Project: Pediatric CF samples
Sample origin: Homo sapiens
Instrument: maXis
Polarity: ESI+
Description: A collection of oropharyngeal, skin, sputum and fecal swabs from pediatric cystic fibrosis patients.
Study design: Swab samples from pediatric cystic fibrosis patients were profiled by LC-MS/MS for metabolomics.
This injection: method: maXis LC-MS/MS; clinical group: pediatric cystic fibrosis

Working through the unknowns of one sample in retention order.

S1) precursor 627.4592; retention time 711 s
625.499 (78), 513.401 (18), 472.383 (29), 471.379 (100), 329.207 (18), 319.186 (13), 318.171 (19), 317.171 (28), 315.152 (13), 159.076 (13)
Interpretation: Fragments with one fitting formula: 159.076 C6H11N2O3+.

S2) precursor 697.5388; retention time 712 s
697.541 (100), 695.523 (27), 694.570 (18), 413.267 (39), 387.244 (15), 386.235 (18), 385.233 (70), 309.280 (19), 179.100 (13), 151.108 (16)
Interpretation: Ion formula probably C44H73O6+. A better scan would help confirm this.

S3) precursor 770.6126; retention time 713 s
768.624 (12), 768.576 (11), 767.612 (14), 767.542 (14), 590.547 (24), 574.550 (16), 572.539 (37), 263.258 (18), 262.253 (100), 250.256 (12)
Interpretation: C44H84NO9+; most likely C44H83NO9 as [M+H]+. No structure assigned. Confidence 0.98.
Fragment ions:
- m/z 590.547 C38H72NO3+
- m/z 572.539 C38H70NO2+
- m/z 262.253 C18H32N+

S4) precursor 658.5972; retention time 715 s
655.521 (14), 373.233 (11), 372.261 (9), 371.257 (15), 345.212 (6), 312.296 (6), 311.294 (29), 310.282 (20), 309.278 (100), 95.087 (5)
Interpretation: Tentative formulas, best first: C39H80NO6+ 0.15.

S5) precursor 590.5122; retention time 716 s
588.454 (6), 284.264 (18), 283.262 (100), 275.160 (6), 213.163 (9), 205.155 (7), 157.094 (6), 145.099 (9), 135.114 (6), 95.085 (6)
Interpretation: Ion formula probably C37H68NO4+. Confidence 0.52.
Fragment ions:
- m/z 283.262 C18H35O2+
- m/z 213.163 C16H21+
- m/z 95.085 C7H11+
Ranked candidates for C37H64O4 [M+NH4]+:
- 17% CCC=CCC=CCC=CCC=CCCCCCCC(=O)OC(CCCCCCCC)CCCCCCCC(=O)O
- 4% CCCCCC=CCC=CCC=CCC=CCCCCCC(=O)OC(CCCCCCC)CCCCCCC(=O)O
- 4% CCCCCC=CCC=CCC=CCC=CCCCCCC(=O)OC(CCCCC)CCCCCCCCC(=O)O
- 75% other

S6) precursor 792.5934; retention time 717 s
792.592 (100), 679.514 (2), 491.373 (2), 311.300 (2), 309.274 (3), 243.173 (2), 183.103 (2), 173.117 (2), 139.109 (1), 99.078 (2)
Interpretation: A weak lead: HexCer 38:2;O3, C44H83NO9, [M+Na]+. Another ion of the same compound would help confirm this. Confidence 0.56.
Fragment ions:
- m/z 792.592 C44H83NNaO9+ precursor
- m/z 679.514 C40H71O8+
- m/z 491.373 C30H51O5+
- m/z 309.274 C18H38NaO2+
- m/z 243.173 C17H23O+
- m/z 183.103 C13H13N+•
- m/z 173.117 C9H17O3+
- m/z 139.109 C7H16NaO+

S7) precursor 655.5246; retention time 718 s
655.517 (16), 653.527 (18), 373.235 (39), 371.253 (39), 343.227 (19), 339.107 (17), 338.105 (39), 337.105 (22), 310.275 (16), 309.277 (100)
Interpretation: Ion formula probably C42H71O5+. A better scan would help confirm this.

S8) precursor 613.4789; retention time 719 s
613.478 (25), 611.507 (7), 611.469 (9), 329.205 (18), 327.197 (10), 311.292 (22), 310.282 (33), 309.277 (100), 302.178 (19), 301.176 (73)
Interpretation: Ion formula probably C39H65O5+. A better scan would help confirm this.
